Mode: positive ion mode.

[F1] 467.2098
large (>50%): m/z 467.2098 [precursor]
medium (10-50%): m/z 305.1564 [C12H26NaO7+]
small (<10%): m/z 86.0966 / 116.0706 / 229.1547 / 306.1595
Likely formula C18H36O12 ([M+Na]+, ion C18H36NaO12+). A better scan would help confirm this. (p = 0.71). Retention time: 1.0 min.
Candidates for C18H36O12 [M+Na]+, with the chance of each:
- 0.11 OCCOCCOCCOCCOCCOCCOC1OC(CO)C(O)C(O)C1O (in silico)
- 0.89 not listed

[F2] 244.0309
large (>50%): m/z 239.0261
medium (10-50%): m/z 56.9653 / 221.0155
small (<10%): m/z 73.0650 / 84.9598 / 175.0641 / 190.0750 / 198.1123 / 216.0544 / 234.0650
Reads as calcium adduct ion (CaC8H14NO3S+). (p = 0.66). Retention time: 0.9 min.

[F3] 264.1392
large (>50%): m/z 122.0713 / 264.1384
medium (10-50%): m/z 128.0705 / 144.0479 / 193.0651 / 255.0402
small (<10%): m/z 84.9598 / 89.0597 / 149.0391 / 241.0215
Small ions: 128.0705 C6H10NO2+, 89.0597 C4H9O2+. No formula scored well. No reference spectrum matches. Retention time: 0.9 min.

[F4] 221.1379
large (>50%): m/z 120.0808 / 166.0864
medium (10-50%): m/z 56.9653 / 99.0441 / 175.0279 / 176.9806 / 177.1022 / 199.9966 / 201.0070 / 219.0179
Small ions: 120.0808 C8H10N+. Commonly read as 120.0808 (phenylalanine immonium), though other structures fit. No formula scored well. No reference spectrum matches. Retention time: 0.8 min.

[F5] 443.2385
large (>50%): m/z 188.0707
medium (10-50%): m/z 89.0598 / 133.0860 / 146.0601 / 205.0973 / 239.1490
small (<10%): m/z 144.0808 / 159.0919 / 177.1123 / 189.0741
Small ions: 89.0598 C4H9O2+. Commonly read as 89.0598 (polyethylene glycol unit), though other structures fit. No formula scored well. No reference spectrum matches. Retention time: 0.8 min.

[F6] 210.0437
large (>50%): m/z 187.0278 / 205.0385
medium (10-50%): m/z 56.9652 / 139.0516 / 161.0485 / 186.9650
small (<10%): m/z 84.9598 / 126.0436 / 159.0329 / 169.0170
Reads as calcium adduct ion (CaC8H12NO3+). (p = 0.62). Retention time: 0.8 min.

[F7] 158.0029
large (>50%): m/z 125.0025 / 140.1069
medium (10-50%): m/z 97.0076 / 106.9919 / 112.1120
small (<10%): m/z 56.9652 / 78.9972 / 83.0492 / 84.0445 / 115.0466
No formula scored well. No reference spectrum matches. Retention time: 0.9 min.

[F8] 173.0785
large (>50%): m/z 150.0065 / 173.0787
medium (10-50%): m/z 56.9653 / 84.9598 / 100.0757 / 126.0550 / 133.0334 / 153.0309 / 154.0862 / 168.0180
Small ions: 126.0550 C6H8NO2+, 100.0757 C5H10NO+. No formula scored well. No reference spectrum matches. Retention time: 0.9 min.

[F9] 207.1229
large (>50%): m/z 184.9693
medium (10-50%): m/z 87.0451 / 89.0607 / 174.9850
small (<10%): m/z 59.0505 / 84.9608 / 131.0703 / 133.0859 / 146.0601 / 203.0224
Tentative composition C9H19O5+. A better scan would help confirm this. Much of the strong signal is not assigned to this ion. Retention time: 0.7 min.

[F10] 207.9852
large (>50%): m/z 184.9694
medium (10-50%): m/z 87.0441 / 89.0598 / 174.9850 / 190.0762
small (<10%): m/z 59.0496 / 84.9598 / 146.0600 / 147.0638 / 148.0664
Reads as calcium adduct ion (CaC6H6N3OS+). (p = 0.50). Retention time: 0.8 min.

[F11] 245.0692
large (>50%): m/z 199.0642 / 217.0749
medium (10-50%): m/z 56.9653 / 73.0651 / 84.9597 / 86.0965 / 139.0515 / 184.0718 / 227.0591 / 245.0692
Likely metal adduct ion. A better scan would help confirm this. (p = 0.83). Retention time: 0.8 min.

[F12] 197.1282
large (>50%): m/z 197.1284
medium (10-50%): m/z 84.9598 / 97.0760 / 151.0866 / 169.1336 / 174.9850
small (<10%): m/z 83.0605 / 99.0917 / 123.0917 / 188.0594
Likely formula C10H16N2O2 ([M+H]+, ion C10H17N2O2+). Retention time: 0.9 min.

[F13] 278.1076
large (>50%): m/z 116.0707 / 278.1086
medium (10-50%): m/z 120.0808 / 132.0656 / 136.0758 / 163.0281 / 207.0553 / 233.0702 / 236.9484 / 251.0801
Small ions: 132.0656 C5H10NO3+, 116.0707 C5H10NO2+. No formula scored well. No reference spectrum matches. Retention time: 0.8 min.

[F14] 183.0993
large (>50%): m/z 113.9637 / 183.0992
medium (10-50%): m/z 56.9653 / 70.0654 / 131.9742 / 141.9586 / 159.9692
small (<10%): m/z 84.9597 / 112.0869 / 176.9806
Likely inorganic or metal-containing ion. A better scan would help confirm this. (p = 0.78). Retention time: 0.8 min.

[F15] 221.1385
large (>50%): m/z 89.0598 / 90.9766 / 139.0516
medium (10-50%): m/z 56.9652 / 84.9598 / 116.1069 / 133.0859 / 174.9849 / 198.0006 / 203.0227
Small ions: 116.1069 C6H14NO+, 89.0598 C4H9O2+. Commonly read as 89.0598 (polyethylene glycol unit), though other structures fit. No formula scored well. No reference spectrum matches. Retention time: 0.8 min.

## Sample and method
Organism: Homo sapiens
Mass spectrometer: Q Exactive
Study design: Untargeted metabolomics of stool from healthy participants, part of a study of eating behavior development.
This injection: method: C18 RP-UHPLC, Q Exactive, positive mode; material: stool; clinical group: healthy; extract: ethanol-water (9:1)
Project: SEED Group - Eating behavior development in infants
Keywords: Metabolomics
